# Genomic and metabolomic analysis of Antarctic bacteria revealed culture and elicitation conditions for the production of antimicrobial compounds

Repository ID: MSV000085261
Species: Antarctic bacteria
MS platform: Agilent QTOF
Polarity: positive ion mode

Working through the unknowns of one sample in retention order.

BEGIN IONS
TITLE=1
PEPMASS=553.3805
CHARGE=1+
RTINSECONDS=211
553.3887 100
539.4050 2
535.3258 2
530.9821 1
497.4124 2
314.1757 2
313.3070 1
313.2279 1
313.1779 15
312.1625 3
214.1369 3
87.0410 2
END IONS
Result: Ion formula probably C33H54NaO5+. This scan alone may not settle the call.

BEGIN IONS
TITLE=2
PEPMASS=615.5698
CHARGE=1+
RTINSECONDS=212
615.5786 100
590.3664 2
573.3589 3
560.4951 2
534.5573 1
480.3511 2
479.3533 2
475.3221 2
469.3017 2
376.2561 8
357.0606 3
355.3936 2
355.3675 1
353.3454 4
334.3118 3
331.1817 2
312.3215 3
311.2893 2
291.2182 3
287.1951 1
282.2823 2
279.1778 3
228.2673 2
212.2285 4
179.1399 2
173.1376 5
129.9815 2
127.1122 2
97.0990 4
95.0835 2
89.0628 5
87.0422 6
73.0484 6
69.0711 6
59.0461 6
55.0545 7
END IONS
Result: Low-mass fragments fit 87.0422 C4H7O2+, 69.0711 C5H9+, 55.0545 C4H7+.

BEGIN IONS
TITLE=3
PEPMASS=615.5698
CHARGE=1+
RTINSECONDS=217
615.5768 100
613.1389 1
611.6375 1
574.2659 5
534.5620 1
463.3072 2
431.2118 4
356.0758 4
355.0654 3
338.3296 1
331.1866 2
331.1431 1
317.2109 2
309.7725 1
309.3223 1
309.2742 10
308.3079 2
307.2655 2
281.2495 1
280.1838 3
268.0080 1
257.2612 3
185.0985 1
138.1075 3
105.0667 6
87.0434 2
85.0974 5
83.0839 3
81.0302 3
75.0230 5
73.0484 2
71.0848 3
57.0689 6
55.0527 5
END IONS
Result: Low-mass fragments fit 87.0434 C4H7O2+, 83.0839 C6H11+, 71.0848 C5H11+, 57.0689 C4H9+, 55.0527 C4H7+.

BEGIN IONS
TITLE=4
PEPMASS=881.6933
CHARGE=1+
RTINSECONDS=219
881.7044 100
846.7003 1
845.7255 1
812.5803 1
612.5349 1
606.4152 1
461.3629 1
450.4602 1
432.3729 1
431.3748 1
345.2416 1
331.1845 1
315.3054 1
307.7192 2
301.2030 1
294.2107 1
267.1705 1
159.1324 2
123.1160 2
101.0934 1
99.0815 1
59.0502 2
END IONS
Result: Low-mass fragments fit 99.0815 C6H11O+, 59.0502 C3H7O+.

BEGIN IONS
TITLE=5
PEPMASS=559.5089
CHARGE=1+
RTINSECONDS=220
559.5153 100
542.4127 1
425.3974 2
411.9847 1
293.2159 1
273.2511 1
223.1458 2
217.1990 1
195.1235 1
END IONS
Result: Ion formula probably C34H68N2NaO2+. Another ion of the same compound would help confirm this.
Assigned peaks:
  559.5153 precursor
  273.2511 C15H33N2O2+

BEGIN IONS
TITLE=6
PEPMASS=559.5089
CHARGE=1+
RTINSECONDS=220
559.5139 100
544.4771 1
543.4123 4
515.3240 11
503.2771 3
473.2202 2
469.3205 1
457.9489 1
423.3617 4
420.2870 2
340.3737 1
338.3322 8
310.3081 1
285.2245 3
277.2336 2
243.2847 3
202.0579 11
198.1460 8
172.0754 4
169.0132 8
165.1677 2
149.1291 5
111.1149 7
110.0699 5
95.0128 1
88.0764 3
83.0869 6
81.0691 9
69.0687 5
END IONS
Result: Ion formula C34H68N2NaO2+; adduct and structure open. Another ion of the same compound would help confirm this.

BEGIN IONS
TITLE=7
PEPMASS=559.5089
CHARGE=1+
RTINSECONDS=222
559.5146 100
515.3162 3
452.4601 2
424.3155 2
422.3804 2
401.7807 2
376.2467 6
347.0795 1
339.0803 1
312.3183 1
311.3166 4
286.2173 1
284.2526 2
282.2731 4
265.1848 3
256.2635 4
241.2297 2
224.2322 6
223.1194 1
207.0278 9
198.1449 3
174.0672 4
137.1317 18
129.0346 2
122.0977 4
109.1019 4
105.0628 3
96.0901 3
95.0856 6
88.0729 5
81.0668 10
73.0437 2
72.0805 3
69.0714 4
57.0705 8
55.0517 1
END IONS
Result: Ion formula probably C34H68N2NaO2+. Another ion of the same compound would help confirm this.
Assigned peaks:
  559.5146 precursor
  256.2635 C16H34NO+
  198.1449 C9H21NNaO2+
  137.1317 C10H17+
  109.1019 C8H13+
  95.0856 C7H11+
  72.0805 C4H10N+
  57.0705 C4H9+

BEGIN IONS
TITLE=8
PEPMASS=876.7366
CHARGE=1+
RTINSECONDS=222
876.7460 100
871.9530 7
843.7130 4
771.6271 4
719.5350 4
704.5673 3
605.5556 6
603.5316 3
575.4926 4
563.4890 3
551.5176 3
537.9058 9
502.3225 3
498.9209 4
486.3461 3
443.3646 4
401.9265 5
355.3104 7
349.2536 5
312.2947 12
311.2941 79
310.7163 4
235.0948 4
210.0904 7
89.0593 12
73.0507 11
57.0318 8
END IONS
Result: Low-mass fragments fit 89.0593 C4H9O2+, 57.0318 C3H5O+.

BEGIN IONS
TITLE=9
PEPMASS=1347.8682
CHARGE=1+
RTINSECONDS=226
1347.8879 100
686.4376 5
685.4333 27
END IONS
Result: Ion formula probably C84H126NaO8P2+. Another ion of the same compound would help confirm this.

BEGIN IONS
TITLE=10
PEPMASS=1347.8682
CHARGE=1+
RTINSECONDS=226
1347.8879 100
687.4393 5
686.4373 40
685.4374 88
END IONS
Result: Ion formula probably C84H126NaO8P2+. Another ion of the same compound would help confirm this. Much of the strong signal is not assigned to this ion.

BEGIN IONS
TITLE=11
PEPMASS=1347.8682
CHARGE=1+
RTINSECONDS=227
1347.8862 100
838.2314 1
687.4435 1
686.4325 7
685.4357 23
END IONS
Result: Ion formula probably C84H126NaO8P2+. Another ion of the same compound would help confirm this.

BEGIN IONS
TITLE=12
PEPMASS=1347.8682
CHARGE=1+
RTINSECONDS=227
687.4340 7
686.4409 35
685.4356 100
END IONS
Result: Ion formula probably C84H126NaO8P2+. Another ion of the same compound would help confirm this. Much of the strong signal is not assigned to this ion.

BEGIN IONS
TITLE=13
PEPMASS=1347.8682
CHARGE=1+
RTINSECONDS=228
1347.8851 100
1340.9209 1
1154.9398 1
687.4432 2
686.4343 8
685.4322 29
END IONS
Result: Ion formula C84H126NaO8P2+; adduct and structure open. Another ion of the same compound would help confirm this.

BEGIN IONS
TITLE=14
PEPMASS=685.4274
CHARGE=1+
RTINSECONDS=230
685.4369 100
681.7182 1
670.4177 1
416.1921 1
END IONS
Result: Ion formula C42H63NaO4P+; adduct and structure open. Another ion of the same compound would help confirm this.

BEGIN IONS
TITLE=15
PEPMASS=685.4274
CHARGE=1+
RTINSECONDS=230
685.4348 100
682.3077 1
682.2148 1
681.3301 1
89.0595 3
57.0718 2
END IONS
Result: Ion formula C42H63NaO4P+; adduct and structure open. Another ion of the same compound would help confirm this.

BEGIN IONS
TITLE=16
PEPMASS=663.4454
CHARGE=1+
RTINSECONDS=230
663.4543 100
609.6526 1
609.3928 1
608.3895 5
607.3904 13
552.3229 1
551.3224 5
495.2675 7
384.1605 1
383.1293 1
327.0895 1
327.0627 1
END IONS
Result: [M+H]+ of C42H63O4P, probably Tris(2,4-di-tert-butylphenyl)phosphate, CC(C)(C)c1ccc(OP(=O)(Oc2ccc(C(C)(C)C)cc2C(C)(C)C)Oc2ccc(C(C)(C)C)cc2C(C)(C)C)c(C(C)(C)C)c1. Likely class: Organic phosphoric acids and derivatives.
Possible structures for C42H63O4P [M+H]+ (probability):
  Tris(2,4-di-tert-butylphenyl)phosphate, CC(C)(C)c1ccc(OP(=O)(Oc2ccc(C(C)(C)C)cc2C(C)(C)C)Oc2ccc(C(C)(C)C)cc2C(C)(C)C)c(C(C)(C)C)c1: 0.87
  none of these: 0.13
Assigned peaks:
  663.4543 precursor
  607.3904 C38H56O4P+
  551.3224 C34H48O4P+
  495.2675 C30H40O4P+
